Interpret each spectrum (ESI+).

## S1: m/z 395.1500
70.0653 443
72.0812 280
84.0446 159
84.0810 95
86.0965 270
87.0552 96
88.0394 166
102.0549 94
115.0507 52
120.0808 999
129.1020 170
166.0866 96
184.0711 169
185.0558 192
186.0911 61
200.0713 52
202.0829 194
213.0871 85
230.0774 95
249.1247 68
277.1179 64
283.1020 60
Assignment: Low-mass fragments fit 166.0866 C9H12NO2+, 120.0808 C8H10N+, 115.0507 C4H7N2O2+, 102.0549 C4H8NO2+, 88.0394 C3H6NO2+, 87.0552 C3H7N2O+, 86.0965 C5H12N+, 84.0810 C5H10N+, 84.0446 C4H6NO+, 72.0812 C4H10N+, 70.0653 C4H8N+. Possible markers: 120.0808 (phenylalanine immonium), 84.0446 (glutamate or glutamine fragment), 70.0653 (proline immonium). RT = 51 s

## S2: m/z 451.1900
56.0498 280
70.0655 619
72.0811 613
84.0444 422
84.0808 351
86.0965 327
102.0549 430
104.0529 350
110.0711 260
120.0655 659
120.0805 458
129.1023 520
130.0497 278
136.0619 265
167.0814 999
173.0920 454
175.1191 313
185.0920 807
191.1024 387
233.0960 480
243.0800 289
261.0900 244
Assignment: Low-mass fragments fit 173.0920 C7H13N2O3+, 167.0814 C8H11N2O2+, 136.0619 C5H6N5+, 130.0497 C5H8NO3+, 120.0805 C8H10N+, 120.0655 C4H10NO3+, 110.0711 C5H8N3+, 102.0549 C4H8NO2+, 86.0965 C5H12N+, 84.0808 C5H10N+, 84.0444 C4H6NO+, 72.0811 C4H10N+, 70.0655 C4H8N+, 56.0498 C3H6N+. Possible markers: 136.0619 (protonated adenine), 120.0805 (phenylalanine immonium), 110.0711 (histidine immonium). Formula candidates: C22H31N2O6S+ 0.30. RT = 25 s

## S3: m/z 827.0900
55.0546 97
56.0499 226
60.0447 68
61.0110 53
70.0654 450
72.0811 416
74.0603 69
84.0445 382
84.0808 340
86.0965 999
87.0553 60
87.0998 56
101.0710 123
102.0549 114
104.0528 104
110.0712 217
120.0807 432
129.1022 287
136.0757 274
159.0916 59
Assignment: Low-mass fragments fit 159.0916 C10H11N2+, 136.0757 C8H10NO+, 120.0807 C8H10N+, 110.0712 C5H8N3+, 102.0549 C4H8NO2+, 101.0710 C4H9N2O+, 87.0553 C3H7N2O+, 86.0965 C5H12N+, 84.0808 C5H10N+, 84.0445 C4H6NO+, 74.0603 C3H8NO+, 72.0811 C4H10N+, 70.0654 C4H8N+, 60.0447 C2H6NO+, 56.0499 C3H6N+, 55.0546 C4H7+. Possible markers: 136.0757 (tyrosine immonium), 120.0807 (phenylalanine immonium), 110.0712 (histidine immonium). RT = 309 s

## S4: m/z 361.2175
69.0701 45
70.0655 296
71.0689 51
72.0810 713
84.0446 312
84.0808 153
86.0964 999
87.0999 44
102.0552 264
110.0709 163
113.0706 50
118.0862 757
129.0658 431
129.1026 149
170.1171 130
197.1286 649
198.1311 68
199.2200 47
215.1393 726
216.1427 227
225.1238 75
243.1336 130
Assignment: Tentative composition C16H30N3O6+. The selected precursor is its M+1 isotope peak. Estimated probability 0.65. RT = 93 s

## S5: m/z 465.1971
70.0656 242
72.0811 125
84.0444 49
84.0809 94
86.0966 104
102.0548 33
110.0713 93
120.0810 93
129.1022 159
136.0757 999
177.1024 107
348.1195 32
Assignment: Low-mass fragments fit 136.0757 C8H10NO+, 120.0810 C8H10N+, 110.0713 C5H8N3+, 86.0966 C5H12N+, 84.0809 C5H10N+, 72.0811 C4H10N+, 70.0656 C4H8N+. Possible markers: 136.0757 (tyrosine immonium), 70.0656 (proline immonium). Formula candidates: C21H29N4O8+ 0.22. RT = 44 s

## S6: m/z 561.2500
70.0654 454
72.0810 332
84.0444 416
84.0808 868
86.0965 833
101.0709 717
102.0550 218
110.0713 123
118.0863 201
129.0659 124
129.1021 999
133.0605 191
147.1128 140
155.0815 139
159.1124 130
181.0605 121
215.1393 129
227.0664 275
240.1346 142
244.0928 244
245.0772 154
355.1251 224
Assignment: C22H37N6O11+; most likely C22H36N6O11 as [M+H]+. No structure assigned. Likely class: Carboxylic acids and derivatives. This scan alone may not settle the call. Estimated probability 0.89. RT = 27 s.
Assigned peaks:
  70.0654 C4H8N+
  72.0810 C4H10N+
  84.0444 C4H6NO+
  84.0808 C5H10N+
  86.0965 C5H12N+
  101.0709 C4H9N2O+
  102.0550 C4H8NO2+
  110.0713 C5H8N3+
  118.0863 C5H12NO2+
  129.0659 C5H9N2O2+
  133.0605 C4H9N2O3+
  147.1128 C6H15N2O2+
  155.0815 C7H11N2O2+
  159.1124 C7H15N2O2+
  181.0605 C8H9N2O3+
  215.1393 C10H19N2O3+
  227.0664 C9H11N2O5+
  240.1346 C11H18N3O3+
  244.0928 C9H14N3O5+
  355.1251 C14H19N4O7+
Candidates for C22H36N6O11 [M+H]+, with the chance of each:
  CC(NC(=O)C(CCC(N)=O)NC(=O)C(CC(=O)O)NC(=O)C(N)CCC(=O)O)C(=O)NC(C(=O)O)C(C)C (in silico) (15%)
  none of these (85%)

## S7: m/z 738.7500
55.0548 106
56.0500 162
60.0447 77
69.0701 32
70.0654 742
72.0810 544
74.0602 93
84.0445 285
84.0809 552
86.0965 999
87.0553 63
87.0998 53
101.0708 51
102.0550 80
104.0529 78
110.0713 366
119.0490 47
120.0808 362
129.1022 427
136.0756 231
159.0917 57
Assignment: Low-mass fragments fit 159.0917 C10H11N2+, 136.0756 C8H10NO+, 120.0808 C8H10N+, 110.0713 C5H8N3+, 102.0550 C4H8NO2+, 101.0708 C4H9N2O+, 87.0553 C3H7N2O+, 86.0965 C5H12N+, 84.0809 C5H10N+, 84.0445 C4H6NO+, 74.0602 C3H8NO+, 72.0810 C4H10N+, 70.0654 C4H8N+, 60.0447 C2H6NO+, 56.0500 C3H6N+, 55.0548 C4H7+. Possible markers: 136.0756 (tyrosine immonium), 120.0808 (phenylalanine immonium), 110.0713 (histidine immonium). Formula candidates: C51H96NO+ 0.33. RT = 275 s

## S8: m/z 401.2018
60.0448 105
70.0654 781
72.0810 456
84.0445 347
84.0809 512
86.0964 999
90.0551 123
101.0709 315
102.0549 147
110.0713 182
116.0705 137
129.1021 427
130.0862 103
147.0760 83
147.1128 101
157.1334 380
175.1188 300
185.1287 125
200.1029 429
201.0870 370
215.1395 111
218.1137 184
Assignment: Tentative composition C17H29N4O7+. This ion alone may not settle the call. Estimated probability 0.85. RT = 34 s.
Assigned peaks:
  60.0448 C2H6NO+
  70.0654 C4H8N+
  72.0810 C4H10N+
  84.0445 C4H6NO+
  84.0809 C5H10N+
  86.0964 C5H12N+
  90.0551 C3H8NO2+
  101.0709 C4H9N2O+
  102.0549 C4H8NO2+
  110.0713 C5H8N3+
  116.0705 C5H10NO2+
  130.0862 C6H12NO2+
  147.0760 C5H11N2O3+
  147.1128 C6H15N2O2+
  157.1334 C8H17N2O+
  175.1188 C6H15N4O2+
  185.1287 C9H17N2O2+
  200.1029 C8H14N3O3+
  201.0870 C8H13N2O4+
  215.1395 C10H19N2O3+
  218.1137 C8H16N3O4+

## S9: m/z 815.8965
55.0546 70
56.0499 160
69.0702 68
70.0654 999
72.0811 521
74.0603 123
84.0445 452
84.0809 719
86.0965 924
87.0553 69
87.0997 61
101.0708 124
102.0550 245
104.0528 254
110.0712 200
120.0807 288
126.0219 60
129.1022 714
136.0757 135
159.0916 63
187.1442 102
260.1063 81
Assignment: Low-mass fragments fit 159.0916 C10H11N2+, 136.0757 C8H10NO+, 120.0807 C8H10N+, 110.0712 C5H8N3+, 102.0550 C4H8NO2+, 101.0708 C4H9N2O+, 87.0553 C3H7N2O+, 86.0965 C5H12N+, 84.0809 C5H10N+, 84.0445 C4H6NO+, 74.0603 C3H8NO+, 72.0811 C4H10N+, 70.0654 C4H8N+, 69.0702 C5H9+, 56.0499 C3H6N+, 55.0546 C4H7+. Possible markers: 120.0807 (phenylalanine immonium), 110.0712 (histidine immonium), 86.0965 (leucine or isoleucine immonium). RT = 237 s

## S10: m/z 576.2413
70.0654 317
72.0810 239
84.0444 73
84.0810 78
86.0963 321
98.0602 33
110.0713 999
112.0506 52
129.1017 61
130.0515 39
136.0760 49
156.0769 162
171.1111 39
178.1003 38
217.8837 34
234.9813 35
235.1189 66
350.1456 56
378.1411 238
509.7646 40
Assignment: Low-mass fragments fit 156.0769 C6H10N3O2+, 112.0506 C4H6N3O+, 110.0713 C5H8N3+, 86.0963 C5H12N+, 84.0810 C5H10N+, 84.0444 C4H6NO+, 72.0810 C4H10N+, 70.0654 C4H8N+. Possible markers: 110.0713 (histidine immonium), 86.0963 (leucine or isoleucine immonium), 70.0654 (proline immonium). RT = 117 s

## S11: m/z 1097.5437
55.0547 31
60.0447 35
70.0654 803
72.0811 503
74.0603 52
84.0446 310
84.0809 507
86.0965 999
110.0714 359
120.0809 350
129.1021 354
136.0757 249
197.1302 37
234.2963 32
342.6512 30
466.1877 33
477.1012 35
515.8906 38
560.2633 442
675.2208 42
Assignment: Low-mass fragments fit 136.0757 C8H10NO+, 120.0809 C8H10N+, 110.0714 C5H8N3+, 86.0965 C5H12N+, 84.0809 C5H10N+, 84.0446 C4H6NO+, 74.0603 C3H8NO+, 72.0811 C4H10N+, 70.0654 C4H8N+. Possible markers: 136.0757 (tyrosine immonium), 120.0809 (phenylalanine immonium), 110.0714 (histidine immonium). RT = 281 s

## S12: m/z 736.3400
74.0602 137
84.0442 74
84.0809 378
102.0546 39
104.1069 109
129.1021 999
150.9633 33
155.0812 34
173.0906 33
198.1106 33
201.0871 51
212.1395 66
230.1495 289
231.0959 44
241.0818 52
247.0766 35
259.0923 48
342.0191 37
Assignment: Low-mass fragments fit 104.1069 C5H14NO+, 84.0809 C5H10N+, 84.0442 C4H6NO+, 74.0602 C3H8NO+. Possible markers: 84.0809 (lysine or pipecolate immonium). RT = 18 s

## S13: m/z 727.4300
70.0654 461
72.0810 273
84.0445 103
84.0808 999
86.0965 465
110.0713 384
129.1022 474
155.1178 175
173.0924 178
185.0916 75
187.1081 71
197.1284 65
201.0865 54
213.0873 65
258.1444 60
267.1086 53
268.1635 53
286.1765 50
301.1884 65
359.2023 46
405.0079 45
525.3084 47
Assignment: Low-mass fragments fit 173.0924 C7H13N2O3+, 155.1178 C8H15N2O+, 110.0713 C5H8N3+, 86.0965 C5H12N+, 84.0808 C5H10N+, 84.0445 C4H6NO+, 72.0810 C4H10N+, 70.0654 C4H8N+. Possible markers: 110.0713 (histidine immonium), 86.0965 (leucine or isoleucine immonium), 84.0808 (lysine or pipecolate immonium). RT = 148 s

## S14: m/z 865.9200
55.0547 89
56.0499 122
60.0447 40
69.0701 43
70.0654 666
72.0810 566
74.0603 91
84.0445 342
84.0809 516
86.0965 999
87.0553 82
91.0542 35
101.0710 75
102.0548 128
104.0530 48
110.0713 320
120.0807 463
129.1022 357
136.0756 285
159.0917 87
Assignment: Low-mass fragments fit 159.0917 C10H11N2+, 136.0756 C8H10NO+, 120.0807 C8H10N+, 110.0713 C5H8N3+, 102.0548 C4H8NO2+, 101.0710 C4H9N2O+, 87.0553 C3H7N2O+, 86.0965 C5H12N+, 84.0809 C5H10N+, 84.0445 C4H6NO+, 74.0603 C3H8NO+, 72.0810 C4H10N+, 70.0654 C4H8N+, 56.0499 C3H6N+, 55.0547 C4H7+. Possible markers: 136.0756 (tyrosine immonium), 120.0807 (phenylalanine immonium), 110.0713 (histidine immonium). RT = 309 s

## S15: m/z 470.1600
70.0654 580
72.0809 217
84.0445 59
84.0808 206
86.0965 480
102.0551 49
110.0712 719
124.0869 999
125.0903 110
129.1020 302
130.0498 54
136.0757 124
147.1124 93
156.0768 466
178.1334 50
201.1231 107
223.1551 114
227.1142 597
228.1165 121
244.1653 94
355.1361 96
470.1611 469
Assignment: Low-mass fragments fit 156.0768 C6H10N3O2+, 147.1124 C6H15N2O2+, 136.0757 C8H10NO+, 130.0498 C5H8NO3+, 124.0869 C6H10N3+, 110.0712 C5H8N3+, 86.0965 C5H12N+, 84.0808 C5H10N+, 84.0445 C4H6NO+, 72.0809 C4H10N+, 70.0654 C4H8N+. Possible markers: 110.0712 (histidine immonium), 86.0965 (leucine or isoleucine immonium), 84.0808 (lysine or pipecolate immonium). Formula candidates: C21H24N7O4S+ 0.08. RT = 24 s

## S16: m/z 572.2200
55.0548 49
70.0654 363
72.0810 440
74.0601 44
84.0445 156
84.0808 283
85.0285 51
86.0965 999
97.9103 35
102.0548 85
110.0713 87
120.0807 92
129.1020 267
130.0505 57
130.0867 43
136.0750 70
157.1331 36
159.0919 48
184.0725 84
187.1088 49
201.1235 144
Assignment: Low-mass fragments fit 120.0807 C8H10N+, 110.0713 C5H8N3+, 102.0548 C4H8NO2+, 86.0965 C5H12N+, 85.0285 C4H5O2+, 84.0808 C5H10N+, 84.0445 C4H6NO+, 72.0810 C4H10N+, 70.0654 C4H8N+. Possible markers: 84.0808 (lysine or pipecolate immonium), 84.0445 (glutamate or glutamine fragment), 70.0654 (proline immonium). Formula candidates: C23H34N5O12+ 0.09. RT = 226 s

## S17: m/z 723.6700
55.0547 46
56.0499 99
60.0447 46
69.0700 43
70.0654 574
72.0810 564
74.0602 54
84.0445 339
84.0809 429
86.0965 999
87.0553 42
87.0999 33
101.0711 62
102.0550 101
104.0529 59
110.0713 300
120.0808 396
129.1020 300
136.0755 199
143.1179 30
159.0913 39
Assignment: Low-mass fragments fit 136.0755 C8H10NO+, 120.0808 C8H10N+, 110.0713 C5H8N3+, 102.0550 C4H8NO2+, 101.0711 C4H9N2O+, 86.0965 C5H12N+, 84.0809 C5H10N+, 84.0445 C4H6NO+, 74.0602 C3H8NO+, 72.0810 C4H10N+, 70.0654 C4H8N+, 56.0499 C3H6N+. Possible markers: 136.0755 (tyrosine immonium), 120.0808 (phenylalanine immonium), 110.0713 (histidine immonium). RT = 308 s

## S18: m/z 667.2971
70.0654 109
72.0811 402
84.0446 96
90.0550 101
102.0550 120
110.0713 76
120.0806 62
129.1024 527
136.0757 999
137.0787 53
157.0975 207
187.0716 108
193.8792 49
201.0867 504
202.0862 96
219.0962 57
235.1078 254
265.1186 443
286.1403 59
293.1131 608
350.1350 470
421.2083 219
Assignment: Low-mass fragments fit 157.0975 C7H13N2O2+, 136.0757 C8H10NO+, 120.0806 C8H10N+, 110.0713 C5H8N3+, 102.0550 C4H8NO2+, 90.0550 C3H8NO2+, 84.0446 C4H6NO+, 72.0811 C4H10N+, 70.0654 C4H8N+. Possible markers: 136.0757 (tyrosine immonium). RT = 122 s

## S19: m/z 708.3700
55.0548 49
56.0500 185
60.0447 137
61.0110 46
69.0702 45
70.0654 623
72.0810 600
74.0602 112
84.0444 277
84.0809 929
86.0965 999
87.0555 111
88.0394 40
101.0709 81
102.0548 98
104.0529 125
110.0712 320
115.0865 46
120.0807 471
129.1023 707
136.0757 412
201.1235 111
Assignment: Low-mass fragments fit 136.0757 C8H10NO+, 120.0807 C8H10N+, 110.0712 C5H8N3+, 102.0548 C4H8NO2+, 101.0709 C4H9N2O+, 87.0555 C3H7N2O+, 86.0965 C5H12N+, 84.0809 C5H10N+, 84.0444 C4H6NO+, 74.0602 C3H8NO+, 72.0810 C4H10N+, 70.0654 C4H8N+, 60.0447 C2H6NO+, 56.0500 C3H6N+. Possible markers: 136.0757 (tyrosine immonium), 120.0807 (phenylalanine immonium), 110.0712 (histidine immonium). Formula candidates: C35H54N3O12+ 0.18. RT = 267 s

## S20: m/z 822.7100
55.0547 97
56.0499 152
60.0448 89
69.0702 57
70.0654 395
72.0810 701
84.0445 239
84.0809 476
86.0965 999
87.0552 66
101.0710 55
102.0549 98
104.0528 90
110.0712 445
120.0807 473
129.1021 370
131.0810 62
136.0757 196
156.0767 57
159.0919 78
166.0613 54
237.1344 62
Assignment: Low-mass fragments fit 159.0919 C10H11N2+, 156.0767 C6H10N3O2+, 136.0757 C8H10NO+, 131.0810 C5H11N2O2+, 120.0807 C8H10N+, 110.0712 C5H8N3+, 102.0549 C4H8NO2+, 101.0710 C4H9N2O+, 87.0552 C3H7N2O+, 86.0965 C5H12N+, 84.0809 C5H10N+, 84.0445 C4H6NO+, 72.0810 C4H10N+, 70.0654 C4H8N+, 69.0702 C5H9+, 60.0448 C2H6NO+, 56.0499 C3H6N+, 55.0547 C4H7+. Possible markers: 136.0757 (tyrosine immonium), 120.0807 (phenylalanine immonium), 110.0712 (histidine immonium). RT = 288 s

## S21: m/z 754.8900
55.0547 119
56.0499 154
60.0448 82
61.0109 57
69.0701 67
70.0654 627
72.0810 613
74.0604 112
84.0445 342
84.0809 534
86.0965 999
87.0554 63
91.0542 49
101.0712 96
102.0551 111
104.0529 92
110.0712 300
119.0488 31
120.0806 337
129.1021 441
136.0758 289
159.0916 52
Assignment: Low-mass fragments fit 159.0916 C10H11N2+, 136.0758 C8H10NO+, 120.0806 C8H10N+, 110.0712 C5H8N3+, 102.0551 C4H8NO2+, 101.0712 C4H9N2O+, 87.0554 C3H7N2O+, 86.0965 C5H12N+, 84.0809 C5H10N+, 84.0445 C4H6NO+, 74.0604 C3H8NO+, 72.0810 C4H10N+, 70.0654 C4H8N+, 69.0701 C5H9+, 60.0448 C2H6NO+, 56.0499 C3H6N+, 55.0547 C4H7+. Possible markers: 136.0758 (tyrosine immonium), 120.0806 (phenylalanine immonium), 110.0712 (histidine immonium). RT = 287 s

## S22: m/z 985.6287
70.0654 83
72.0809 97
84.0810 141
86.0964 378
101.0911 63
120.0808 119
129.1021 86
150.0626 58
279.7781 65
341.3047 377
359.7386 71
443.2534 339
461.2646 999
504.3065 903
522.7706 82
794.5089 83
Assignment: Low-mass fragments fit 120.0808 C8H10N+, 86.0964 C5H12N+, 84.0810 C5H10N+, 72.0809 C4H10N+, 70.0654 C4H8N+. Possible markers: 86.0964 (leucine or isoleucine immonium). RT = 402 s

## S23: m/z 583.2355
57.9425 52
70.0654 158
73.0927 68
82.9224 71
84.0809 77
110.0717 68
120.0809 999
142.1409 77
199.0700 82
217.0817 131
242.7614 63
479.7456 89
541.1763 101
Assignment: Low-mass fragments fit 120.0809 C8H10N+, 84.0809 C5H10N+, 70.0654 C4H8N+. Possible markers: 120.0809 (phenylalanine immonium), 70.0654 (proline immonium). RT = 58 s

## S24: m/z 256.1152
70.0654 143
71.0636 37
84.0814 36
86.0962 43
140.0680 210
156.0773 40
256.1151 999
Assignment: C10H19NNaO5+; most likely C10H19NO5 as [M+Na]+. No structure assigned. Estimated probability 0.79. RT = 82 s.
Assigned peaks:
  70.0654 C4H8N+
  84.0814 C5H10N+
  86.0962 C5H12N+
  140.0680 C5H11NNaO2+
  256.1151 C10H19NNaO5+ (precursor)

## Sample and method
Sample origin: Mus musculus
MS platform: Q Exactive
Study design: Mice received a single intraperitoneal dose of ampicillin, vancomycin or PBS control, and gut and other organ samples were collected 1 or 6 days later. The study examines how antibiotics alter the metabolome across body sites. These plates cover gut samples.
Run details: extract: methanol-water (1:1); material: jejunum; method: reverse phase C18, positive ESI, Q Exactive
Project: ABX 3D Mouse Plates 1-16
